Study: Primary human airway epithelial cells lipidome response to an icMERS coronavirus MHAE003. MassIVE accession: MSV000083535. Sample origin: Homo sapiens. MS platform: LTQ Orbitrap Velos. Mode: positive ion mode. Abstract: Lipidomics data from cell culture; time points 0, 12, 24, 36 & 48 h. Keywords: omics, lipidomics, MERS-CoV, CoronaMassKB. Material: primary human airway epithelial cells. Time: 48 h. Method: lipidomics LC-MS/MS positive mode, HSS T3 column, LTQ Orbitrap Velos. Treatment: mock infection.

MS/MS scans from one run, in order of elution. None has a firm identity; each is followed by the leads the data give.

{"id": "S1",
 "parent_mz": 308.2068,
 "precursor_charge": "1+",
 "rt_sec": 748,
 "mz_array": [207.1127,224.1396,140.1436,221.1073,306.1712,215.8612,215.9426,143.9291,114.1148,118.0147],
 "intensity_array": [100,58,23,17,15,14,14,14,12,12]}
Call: Fragments with one fitting formula: 140.1436 C9H18N+.

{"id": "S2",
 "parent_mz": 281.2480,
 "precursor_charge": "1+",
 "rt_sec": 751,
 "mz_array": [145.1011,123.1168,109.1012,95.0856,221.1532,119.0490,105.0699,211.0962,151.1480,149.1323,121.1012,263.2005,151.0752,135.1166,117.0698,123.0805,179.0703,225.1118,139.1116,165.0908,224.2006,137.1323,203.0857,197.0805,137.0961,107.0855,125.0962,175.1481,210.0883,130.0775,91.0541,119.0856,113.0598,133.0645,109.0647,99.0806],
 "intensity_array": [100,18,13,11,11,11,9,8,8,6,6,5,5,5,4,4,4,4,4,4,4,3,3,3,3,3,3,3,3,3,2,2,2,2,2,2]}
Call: Ion C18H33O2+, likely [M+H]+ of C18H32O2; structure open.

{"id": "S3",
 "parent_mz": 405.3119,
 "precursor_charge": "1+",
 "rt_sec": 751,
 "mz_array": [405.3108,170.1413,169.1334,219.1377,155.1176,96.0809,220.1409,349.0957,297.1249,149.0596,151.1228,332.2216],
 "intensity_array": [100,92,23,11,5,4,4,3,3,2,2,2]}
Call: Tentative formulas, best first: C24H41N2O3+ (score 0.18, explains 84%).

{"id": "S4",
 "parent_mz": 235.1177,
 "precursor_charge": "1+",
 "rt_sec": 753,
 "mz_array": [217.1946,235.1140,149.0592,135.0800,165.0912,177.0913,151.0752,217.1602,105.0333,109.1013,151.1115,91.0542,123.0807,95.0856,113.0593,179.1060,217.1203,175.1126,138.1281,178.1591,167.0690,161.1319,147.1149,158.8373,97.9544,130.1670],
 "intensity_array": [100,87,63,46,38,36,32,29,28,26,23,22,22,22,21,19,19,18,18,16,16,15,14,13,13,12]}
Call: Fragments with one fitting formula: 95.0856 C7H11+.

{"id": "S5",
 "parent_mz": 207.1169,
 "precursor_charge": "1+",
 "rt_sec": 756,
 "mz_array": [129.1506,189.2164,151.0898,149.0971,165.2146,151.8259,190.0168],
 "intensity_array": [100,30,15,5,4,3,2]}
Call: Composition C16H15+; not identified further. A better scan would help confirm this. Some main peaks are unassigned, so the spectrum may be mixed.

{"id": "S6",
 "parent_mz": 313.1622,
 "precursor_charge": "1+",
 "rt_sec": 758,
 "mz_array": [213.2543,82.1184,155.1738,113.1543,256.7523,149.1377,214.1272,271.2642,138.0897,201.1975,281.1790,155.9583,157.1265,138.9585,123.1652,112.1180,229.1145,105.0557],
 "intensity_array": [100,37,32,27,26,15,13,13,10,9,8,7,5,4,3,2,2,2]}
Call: Ion formula probably C14H26NaO6+. A better scan would help confirm this. Some main peaks are unassigned, so the spectrum may be mixed.

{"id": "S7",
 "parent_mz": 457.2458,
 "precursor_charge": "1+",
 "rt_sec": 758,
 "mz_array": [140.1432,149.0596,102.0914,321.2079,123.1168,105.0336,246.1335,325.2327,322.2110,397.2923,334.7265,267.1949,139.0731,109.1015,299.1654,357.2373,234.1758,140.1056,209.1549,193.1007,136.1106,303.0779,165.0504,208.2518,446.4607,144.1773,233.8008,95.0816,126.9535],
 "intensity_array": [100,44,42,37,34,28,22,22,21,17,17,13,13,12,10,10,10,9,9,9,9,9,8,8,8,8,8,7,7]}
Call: Fragments with one fitting formula: 140.1432 C9H18N+, 123.1168 C9H15+, 109.1015 C8H13+.

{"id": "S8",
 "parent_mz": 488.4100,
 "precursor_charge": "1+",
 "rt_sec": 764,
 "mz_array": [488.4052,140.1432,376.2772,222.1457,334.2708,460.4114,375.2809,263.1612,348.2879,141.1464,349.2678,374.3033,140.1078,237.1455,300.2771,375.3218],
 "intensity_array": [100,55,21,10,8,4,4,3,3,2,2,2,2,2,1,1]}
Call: Fragments with one fitting formula: 140.1432 C9H18N+. Tentative formulas, best first: C31H54NO3+ (score 0.35, explains 37%).

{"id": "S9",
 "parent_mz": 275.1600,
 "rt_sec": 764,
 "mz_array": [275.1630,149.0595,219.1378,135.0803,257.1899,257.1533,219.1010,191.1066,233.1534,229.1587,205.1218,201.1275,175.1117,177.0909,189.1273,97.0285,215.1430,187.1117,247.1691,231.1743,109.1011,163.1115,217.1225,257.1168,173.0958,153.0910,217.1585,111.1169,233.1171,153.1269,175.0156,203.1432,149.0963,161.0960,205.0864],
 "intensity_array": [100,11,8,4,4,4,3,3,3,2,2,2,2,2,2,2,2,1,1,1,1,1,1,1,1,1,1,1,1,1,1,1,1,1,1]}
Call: Fragments with one fitting formula: 149.0963 C10H13O+, 111.1169 C8H15+, 109.1011 C8H13+.

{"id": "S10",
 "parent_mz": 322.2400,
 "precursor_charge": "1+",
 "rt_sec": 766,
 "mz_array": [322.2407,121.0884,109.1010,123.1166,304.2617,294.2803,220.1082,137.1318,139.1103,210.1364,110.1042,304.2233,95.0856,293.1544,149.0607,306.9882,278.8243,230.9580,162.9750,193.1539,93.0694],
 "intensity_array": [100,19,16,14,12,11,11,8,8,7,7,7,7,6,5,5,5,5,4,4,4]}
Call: Fragments with one fitting formula: 109.1010 C8H13+, 95.0856 C7H11+, 93.0694 C7H9+.

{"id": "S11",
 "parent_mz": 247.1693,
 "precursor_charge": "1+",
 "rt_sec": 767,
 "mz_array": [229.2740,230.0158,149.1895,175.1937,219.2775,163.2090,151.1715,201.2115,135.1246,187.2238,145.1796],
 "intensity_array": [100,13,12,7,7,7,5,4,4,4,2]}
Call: Composition C16H23O2+; not identified further. A better scan would help confirm this. Some main peaks are unassigned, so the spectrum may be mixed.

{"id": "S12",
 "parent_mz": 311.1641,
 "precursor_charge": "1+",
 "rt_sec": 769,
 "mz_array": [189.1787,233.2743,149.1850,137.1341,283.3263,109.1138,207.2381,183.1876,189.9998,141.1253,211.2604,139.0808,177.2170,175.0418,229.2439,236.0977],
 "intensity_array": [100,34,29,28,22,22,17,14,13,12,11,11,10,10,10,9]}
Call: Composition C20H23O3+; not identified further. A better scan would help confirm this. Some main peaks are unassigned, so the spectrum may be mixed.

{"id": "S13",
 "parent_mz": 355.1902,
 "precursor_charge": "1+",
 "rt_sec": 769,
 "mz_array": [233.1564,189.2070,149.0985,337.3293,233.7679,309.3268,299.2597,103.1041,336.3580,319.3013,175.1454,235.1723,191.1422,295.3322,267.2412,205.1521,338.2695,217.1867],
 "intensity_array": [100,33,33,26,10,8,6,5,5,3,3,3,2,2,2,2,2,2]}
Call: Ion formula probably C22H27O4+. Some main peaks are unassigned, so the spectrum may be mixed.

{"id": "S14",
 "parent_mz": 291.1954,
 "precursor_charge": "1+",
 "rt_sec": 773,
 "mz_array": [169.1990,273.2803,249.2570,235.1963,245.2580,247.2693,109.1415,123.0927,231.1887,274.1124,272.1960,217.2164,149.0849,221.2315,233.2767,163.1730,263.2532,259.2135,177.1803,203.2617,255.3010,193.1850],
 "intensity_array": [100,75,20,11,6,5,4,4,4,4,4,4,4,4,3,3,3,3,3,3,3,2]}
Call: Composition C18H27O3+; not identified further. A better scan would help confirm this. Some main peaks are unassigned, so the spectrum may be mixed.

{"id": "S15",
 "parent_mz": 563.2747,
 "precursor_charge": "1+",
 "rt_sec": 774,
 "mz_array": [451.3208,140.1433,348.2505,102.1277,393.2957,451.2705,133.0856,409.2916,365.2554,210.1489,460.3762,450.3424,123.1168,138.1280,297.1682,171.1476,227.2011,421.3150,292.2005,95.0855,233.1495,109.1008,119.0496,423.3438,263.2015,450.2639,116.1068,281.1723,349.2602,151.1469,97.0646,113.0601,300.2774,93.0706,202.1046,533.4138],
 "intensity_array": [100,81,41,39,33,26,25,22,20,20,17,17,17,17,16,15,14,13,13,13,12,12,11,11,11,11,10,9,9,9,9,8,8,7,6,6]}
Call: Fragments with one fitting formula: 140.1433 C9H18N+, 138.1280 C9H16N+, 123.1168 C9H15+, 113.0601 C6H9O2+, 109.1008 C8H13+, 102.1277 C6H16N+, 95.0855 C7H11+, 93.0706 C7H9+.

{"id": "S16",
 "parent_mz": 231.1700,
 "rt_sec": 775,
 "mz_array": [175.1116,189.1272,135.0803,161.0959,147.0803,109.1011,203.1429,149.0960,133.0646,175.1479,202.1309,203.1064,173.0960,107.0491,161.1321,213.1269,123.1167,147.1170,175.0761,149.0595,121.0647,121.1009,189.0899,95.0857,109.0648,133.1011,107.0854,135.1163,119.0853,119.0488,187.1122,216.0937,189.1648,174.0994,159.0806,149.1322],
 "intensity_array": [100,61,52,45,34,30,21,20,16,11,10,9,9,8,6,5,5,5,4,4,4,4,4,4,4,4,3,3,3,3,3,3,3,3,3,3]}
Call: Fragments with one fitting formula: 109.1011 C8H13+.
